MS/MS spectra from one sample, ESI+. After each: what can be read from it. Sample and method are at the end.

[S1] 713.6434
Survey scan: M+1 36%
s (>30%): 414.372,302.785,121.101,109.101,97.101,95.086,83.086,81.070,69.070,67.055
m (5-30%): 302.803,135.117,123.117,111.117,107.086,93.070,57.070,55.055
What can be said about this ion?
Assigned ions: 95.086 C7H11+, 83.086 C6H11+, 81.070 C6H9+, 67.055 C5H7+. Tentative composition C47H85O4+. Retention time: 22.1 min. Energy setting: 30.

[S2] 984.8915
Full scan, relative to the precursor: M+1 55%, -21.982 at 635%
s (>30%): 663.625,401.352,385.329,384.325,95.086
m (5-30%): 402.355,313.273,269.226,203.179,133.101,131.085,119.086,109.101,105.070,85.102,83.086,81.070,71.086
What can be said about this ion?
Unassigned. Retention time: 22.1 min. Energy setting: 30.

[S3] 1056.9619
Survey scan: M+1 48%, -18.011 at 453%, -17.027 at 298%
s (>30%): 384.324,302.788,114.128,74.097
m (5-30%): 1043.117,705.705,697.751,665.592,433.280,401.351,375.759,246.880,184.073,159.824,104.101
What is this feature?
No confident match or formula. Retention time: 22.1 min. Energy setting: 30.

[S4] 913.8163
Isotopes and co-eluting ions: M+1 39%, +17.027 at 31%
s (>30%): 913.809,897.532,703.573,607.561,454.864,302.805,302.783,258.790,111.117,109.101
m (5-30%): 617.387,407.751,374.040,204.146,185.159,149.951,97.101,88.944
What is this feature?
Unknown. Retention time: 22.1 min. Energy setting: 30.

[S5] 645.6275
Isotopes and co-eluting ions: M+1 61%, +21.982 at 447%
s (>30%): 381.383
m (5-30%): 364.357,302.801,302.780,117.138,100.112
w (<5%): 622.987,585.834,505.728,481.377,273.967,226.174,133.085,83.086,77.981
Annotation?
Main product ions: 117.138 C6H17N2+, 100.112 C6H14N+. The ion is C42H81N2O2+. Retention time: 22.1 min. Energy setting: 30.

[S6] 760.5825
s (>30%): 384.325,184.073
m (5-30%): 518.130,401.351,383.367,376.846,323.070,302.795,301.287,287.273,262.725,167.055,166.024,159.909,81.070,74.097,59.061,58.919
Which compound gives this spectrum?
Probably PC 34:1, C42H82NO8P, as [M+H]+. The spectrum may be mixed. Retention time: 22.1 min. Energy setting: 30.

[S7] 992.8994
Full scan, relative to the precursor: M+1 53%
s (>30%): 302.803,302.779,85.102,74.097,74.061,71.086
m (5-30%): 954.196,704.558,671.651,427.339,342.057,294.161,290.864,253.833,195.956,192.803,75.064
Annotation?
Not annotated. Retention time: 22.1 min. Energy setting: 30.

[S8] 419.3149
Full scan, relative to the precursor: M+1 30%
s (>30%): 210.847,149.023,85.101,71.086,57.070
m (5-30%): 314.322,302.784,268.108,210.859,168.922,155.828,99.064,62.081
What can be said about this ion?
Ion C26H43O4+, likely [M+H]+ of C26H42O4; structure open. This spectrum alone may not be enough to confirm it. Retention time: 22.1 min. Energy setting: 30.

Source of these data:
MS platform: Thermo Q Exactive HF-X Orbitrap
Run type: pooled QC
Method: data-dependent MS2, positive mode
This injection: material: Hep3B Cells; chromatography: Reversed phase; Thermo Accucore C30 (150 x 2.1mm,2.6um)
Dataset: Hep3B PNPLA3 wild type and PNPLA3(I148M) lipidomics
